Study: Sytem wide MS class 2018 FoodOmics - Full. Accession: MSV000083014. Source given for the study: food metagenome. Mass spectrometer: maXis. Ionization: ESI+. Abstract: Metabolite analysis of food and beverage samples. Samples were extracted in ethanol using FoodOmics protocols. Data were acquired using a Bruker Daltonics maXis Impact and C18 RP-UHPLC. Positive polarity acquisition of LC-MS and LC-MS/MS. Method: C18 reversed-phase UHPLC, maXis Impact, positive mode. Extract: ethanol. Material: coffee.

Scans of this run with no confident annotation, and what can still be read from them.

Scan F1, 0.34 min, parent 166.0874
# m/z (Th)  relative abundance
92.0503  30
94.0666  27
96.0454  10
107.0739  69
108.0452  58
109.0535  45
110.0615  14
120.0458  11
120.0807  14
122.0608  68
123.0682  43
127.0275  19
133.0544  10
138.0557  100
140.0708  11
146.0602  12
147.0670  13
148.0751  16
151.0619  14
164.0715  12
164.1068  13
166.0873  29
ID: Ion C9H12NO2+, likely [M+H]+ of C9H11NO2; structure open.
Peak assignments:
- 166.0873 = C9H12NO2+ (precursor)
- 140.0708 = C7H10NO2+ (loss of C2H2)
- 138.0557 = C7H8NO2+ (loss of C2H4)
- 123.0682 = C7H9NO+•
- 122.0608 = C7H8NO+ (loss of C2H4O)
- 120.0807 = C8H10N+ (loss of CH2O2)
- 120.0458 = C7H6NO+ (loss of C2H6O)
- 110.0615 = C6H8NO+ (loss of C3H4O)
- 109.0535 = C6H7NO+•
- 108.0452 = C6H6NO+ (loss of C3H6O)
- 107.0739 = C7H9N+•
- 96.0454 = C5H6NO+ (loss of C4H6O)
- 94.0666 = C6H8N+ (loss of C3H4O2)
- 92.0503 = C6H6N+ (loss of C3H6O2)

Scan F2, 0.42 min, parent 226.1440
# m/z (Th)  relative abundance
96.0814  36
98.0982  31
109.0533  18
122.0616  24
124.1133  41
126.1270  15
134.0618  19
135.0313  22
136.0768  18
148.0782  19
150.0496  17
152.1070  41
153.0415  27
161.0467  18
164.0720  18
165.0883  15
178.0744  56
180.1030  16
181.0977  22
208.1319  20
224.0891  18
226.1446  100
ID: Composition C12H20NO3+; not identified further. A better scan would help confirm this.

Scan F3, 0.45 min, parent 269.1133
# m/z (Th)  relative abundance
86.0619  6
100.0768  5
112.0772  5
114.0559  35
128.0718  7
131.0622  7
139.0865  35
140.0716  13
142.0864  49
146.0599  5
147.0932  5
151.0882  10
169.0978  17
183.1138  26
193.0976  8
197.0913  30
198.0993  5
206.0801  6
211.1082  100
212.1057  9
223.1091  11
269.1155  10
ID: Ion formula probably C12H17N2O5+.
Peak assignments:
- 269.1155 = C12H17N2O5+ (precursor)
- 223.1091 = C11H15N2O3+ (loss of CH2O2)
- 211.1082 = C10H15N2O3+ (loss of C2H2O2)
- 193.0976 = C10H13N2O2+ (loss of C2H4O3)
- 183.1138 = C9H15N2O2+ (loss of C3H2O3)
- 169.0978 = C8H13N2O2+ (loss of C4H4O3)
- 151.0882 = C8H11N2O+ (loss of C4H6O4)
- 147.0932 = C9H11N2+ (loss of C3H6O5)
- 146.0599 = C9H8NO+ (loss of C3H9NO4)
- 142.0864 = C7H12NO2+ (loss of C5H5NO3)
- 140.0716 = C7H10NO2+ (loss of C5H7NO3)
- 139.0865 = C7H11N2O+ (loss of C5H6O4)
- 128.0718 = C6H10NO2+ (loss of C6H7NO3)
- 114.0559 = C5H8NO2+ (loss of C7H9NO3)
- 112.0772 = C6H10NO+ (loss of C6H7NO4)
- 100.0768 = C5H10NO+ (loss of C7H7NO4)

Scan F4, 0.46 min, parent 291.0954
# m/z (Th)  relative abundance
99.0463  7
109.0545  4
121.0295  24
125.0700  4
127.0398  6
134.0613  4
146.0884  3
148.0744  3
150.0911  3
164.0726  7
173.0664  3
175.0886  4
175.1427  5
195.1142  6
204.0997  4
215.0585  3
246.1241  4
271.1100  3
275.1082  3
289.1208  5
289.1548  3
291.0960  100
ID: Low-mass fragments fit 127.0398 C6H7O3+. Formula: undetermined. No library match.

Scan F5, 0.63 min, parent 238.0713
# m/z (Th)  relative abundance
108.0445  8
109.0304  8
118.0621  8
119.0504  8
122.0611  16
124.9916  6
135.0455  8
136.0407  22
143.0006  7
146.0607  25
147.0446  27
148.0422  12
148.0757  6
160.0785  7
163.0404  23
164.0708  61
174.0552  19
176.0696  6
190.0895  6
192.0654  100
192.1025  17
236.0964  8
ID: Ion C11H12NO5+, likely [M+H]+ of C11H11NO5; structure open.
Peak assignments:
- 174.0552 = C10H8NO2+ (loss of CH2O2 + H2O)
- 164.0708 = C9H10NO2+ (loss of C2H2O3)
- 148.0757 = C9H10NO+ (loss of C2H2O4)
- 147.0446 = C9H7O2+ (loss of C2H5NO3)
- 146.0607 = C9H8NO+ (loss of C2H4O4)
- 136.0407 = C7H6NO2+ (loss of C4H6O3)
- 135.0455 = C8H7O2+ (loss of C3H5NO3)
- 122.0611 = C7H8NO+ (loss of C4H4O4)
- 119.0504 = C8H7O+ (loss of C3H5NO4)
- 108.0445 = C6H6NO+ (loss of C5H6O4)

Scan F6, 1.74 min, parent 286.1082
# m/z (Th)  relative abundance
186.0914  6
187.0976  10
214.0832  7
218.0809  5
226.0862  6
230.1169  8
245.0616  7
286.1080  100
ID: Ion formula probably C16H16NO4+.

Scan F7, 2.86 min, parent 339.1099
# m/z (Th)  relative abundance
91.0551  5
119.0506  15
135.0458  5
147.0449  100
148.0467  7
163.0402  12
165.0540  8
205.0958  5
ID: Tentatively 4-P-Coumaroylquinic acid, O=C(C=Cc1ccc(O)cc1)OC1C(O)CC(O)(C(=O)O)CC1O or a related isomer (C16H18O8, [M+H]+).
Structure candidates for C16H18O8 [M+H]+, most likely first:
- O=C(C=Cc1ccc(O)cc1)OC1CC(O)(C(=O)O)CC(O)C1O: 30%
- 4-P-Coumaroylquinic acid, O=C(C=Cc1ccc(O)cc1)OC1C(O)CC(O)(C(=O)O)CC1O: 12%
- not listed: 58%
Peak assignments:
- 147.0449 = C9H7O2+ (loss of C7H12O6)
- 135.0458 = C8H7O2+
- 119.0506 = C8H7O+
- 91.0551 = C7H7+

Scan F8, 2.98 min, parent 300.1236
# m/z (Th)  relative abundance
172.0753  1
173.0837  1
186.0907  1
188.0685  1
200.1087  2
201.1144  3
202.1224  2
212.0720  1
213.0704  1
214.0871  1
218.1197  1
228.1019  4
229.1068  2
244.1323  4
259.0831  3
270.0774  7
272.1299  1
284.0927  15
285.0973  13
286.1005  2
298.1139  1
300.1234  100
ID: Ion C17H18NO4+, likely [M+H]+ of C17H17NO4; structure open.

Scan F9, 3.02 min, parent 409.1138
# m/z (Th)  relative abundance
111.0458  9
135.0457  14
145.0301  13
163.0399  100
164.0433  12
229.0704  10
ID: Ion C19H21O10+, likely [M+H]+ of C19H20O10; structure open.
Structure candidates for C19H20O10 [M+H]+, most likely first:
- C=CC(=O)OC1CC(O)(C(=O)O)CC(O)C1OC(=O)C=Cc1ccc(O)c(O)c1: 49%
- not listed: 51%
Peak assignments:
- 145.0301 = C9H5O2+
- 135.0457 = C8H7O2+

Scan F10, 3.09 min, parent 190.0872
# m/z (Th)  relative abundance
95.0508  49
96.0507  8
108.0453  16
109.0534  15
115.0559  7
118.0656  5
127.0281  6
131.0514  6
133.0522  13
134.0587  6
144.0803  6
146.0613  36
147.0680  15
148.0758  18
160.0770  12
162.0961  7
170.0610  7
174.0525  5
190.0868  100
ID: Composition C11H12NO2+; not identified further.
Peak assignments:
- 190.0868 = C11H12NO2+ (precursor)
- 160.0770 = C10H10NO+ (loss of CH2O)
- 148.0758 = C9H10NO+ (loss of C2H2O)
- 147.0680 = C9H9NO+•
- 146.0613 = C9H8NO+ (loss of C2H4O)
- 133.0522 = C8H7NO+•
- 118.0656 = C8H8N+ (loss of C3H4O2)
- 115.0559 = C9H7+ (loss of C2H5NO2)
- 109.0534 = C6H7NO+•
- 108.0453 = C6H6NO+ (loss of C5H6O)

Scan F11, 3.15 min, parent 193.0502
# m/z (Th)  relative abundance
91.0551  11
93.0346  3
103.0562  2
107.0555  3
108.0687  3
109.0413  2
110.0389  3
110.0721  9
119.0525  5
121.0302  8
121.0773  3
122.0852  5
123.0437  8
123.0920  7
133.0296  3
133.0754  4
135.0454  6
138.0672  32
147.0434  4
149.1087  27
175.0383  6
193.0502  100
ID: Ion C10H9O4+, likely [M+H]+ of C10H8O4; structure open.

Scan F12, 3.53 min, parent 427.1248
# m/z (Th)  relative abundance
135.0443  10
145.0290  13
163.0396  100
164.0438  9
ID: Tentatively O=C(C=Cc1ccc(O)c(O)c1)OCC1OC(OC2COC(=O)C2)C(O)C(O)C1O or a related isomer (C19H22O11, [M+H]+). Likely class: Cinnamic acids and derivatives.
Structure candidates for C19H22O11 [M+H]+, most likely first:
- O=C(C=Cc1ccc(O)c(O)c1)OCC1OC(OC2COC(=O)C2)C(O)C(O)C1O: 30%
- not listed: 70%
Peak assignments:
- 145.0290 = C9H5O2+
- 135.0443 = C8H7O2+

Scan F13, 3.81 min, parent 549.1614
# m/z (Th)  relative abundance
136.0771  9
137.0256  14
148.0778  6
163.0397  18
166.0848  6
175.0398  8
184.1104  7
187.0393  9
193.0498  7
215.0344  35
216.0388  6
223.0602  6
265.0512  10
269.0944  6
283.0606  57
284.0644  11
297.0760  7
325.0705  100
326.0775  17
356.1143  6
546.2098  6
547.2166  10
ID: Ion formula probably C26H29O13+.

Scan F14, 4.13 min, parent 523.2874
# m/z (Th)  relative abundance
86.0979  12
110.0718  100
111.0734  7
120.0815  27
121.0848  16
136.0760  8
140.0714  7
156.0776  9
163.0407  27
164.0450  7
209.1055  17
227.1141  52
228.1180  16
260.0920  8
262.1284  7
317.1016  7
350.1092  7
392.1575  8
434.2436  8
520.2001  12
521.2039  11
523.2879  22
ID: Low-mass fragments fit 120.0815 C8H10N+, 110.0718 C5H8N3+, 86.0979 C5H12N+. Formula: undetermined. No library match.

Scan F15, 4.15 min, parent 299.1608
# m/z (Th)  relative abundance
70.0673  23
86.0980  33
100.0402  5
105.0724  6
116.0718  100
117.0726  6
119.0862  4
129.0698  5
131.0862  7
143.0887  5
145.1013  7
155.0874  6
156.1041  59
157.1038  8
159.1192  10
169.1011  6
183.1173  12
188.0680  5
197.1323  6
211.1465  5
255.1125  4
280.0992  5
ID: Low-mass fragments fit 155.0874 C12H11+, 145.1013 C11H13+, 131.0862 C10H11+, 116.0718 C5H10NO2+. Formula: undetermined. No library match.

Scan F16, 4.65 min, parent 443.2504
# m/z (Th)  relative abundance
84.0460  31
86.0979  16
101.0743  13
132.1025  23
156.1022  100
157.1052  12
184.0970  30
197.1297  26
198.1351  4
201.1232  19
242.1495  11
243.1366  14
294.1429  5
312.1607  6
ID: Ion formula probably C20H35N4O7+.
Peak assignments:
- 312.1607 = C19H22NO3+ (loss of CH13N3O4)
- 243.1366 = C11H19N2O4+
- 197.1297 = C10H17N2O2+
- 184.0970 = C9H14NO3+
- 156.1022 = C8H14NO2+
- 132.1025 = C6H14NO2+
- 86.0979 = C5H12N+

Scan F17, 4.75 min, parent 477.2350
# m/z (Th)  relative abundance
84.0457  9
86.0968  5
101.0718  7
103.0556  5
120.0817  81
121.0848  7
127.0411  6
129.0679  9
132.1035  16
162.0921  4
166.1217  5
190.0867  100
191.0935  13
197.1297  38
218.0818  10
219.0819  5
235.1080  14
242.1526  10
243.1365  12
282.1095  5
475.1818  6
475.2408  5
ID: Low-mass fragments fit 132.1035 C6H14NO2+, 120.0817 C8H10N+, 101.0718 C4H9N2O+, 84.0457 C4H6NO+. Formula: undetermined. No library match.

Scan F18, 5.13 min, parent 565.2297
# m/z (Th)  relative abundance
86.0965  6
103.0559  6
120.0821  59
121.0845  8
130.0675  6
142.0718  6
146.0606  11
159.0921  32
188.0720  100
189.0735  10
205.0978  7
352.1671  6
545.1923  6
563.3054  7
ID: Low-mass fragments fit 159.0921 C10H11N2+, 120.0821 C8H10N+, 86.0965 C5H12N+. Formula: undetermined. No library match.

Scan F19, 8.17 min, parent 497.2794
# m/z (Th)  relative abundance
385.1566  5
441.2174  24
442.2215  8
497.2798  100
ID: Ion C24H41N4O5S+, likely [M+H]+ of C24H40N4O5S; structure open. A better scan would help confirm this.
Structure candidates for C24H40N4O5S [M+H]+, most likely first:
- Cc1c(C)c(S(=O)(=O)NC(N)=NCCCC(N)C(=O)OC(C)(C)C)c(C)c2c1OC(C)(C)CC2: 39%
- Cc1c(C)c(S(=O)(=O)NC(N)=NCCCCNC(=O)OC(C)(C)C)c(C)c2c1OC(C)(C)CC2: 4%
- not listed: 57%
Peak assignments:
- 497.2798 = C24H41N4O5S+ (precursor)
- 441.2174 = C20H33N4O5S+ (loss of C4H8)
- 385.1566 = C16H25N4O5S+ (loss of C8H16)

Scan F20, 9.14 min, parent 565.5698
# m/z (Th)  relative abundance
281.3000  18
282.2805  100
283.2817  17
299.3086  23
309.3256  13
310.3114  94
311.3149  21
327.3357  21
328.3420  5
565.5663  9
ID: Tentatively N-[2-(hexadecanoylamino)ethyl]octadecanamide, CCCCCCCCCCCCCCCCCC(=O)NCCNC(=O)CCCCCCCCCCCCCCC or a related isomer (C36H72N2O2, [M+H]+). Likely class: Fatty Acyls.
Structure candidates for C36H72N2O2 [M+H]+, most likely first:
- N-[2-(hexadecanoylamino)ethyl]octadecanamide, CCCCCCCCCCCCCCCCCC(=O)NCCNC(=O)CCCCCCCCCCCCCCC: 43%
- not listed: 57%
Peak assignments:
- 565.5663 = C36H73N2O2+ (precursor)
- 310.3114 = C20H40NO+
- 299.3086 = C18H39N2O+
- 282.2805 = C18H36NO+

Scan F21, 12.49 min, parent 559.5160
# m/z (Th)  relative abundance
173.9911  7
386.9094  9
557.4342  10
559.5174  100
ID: Likely inorganic or metal-containing ion. A better scan would help confirm this.
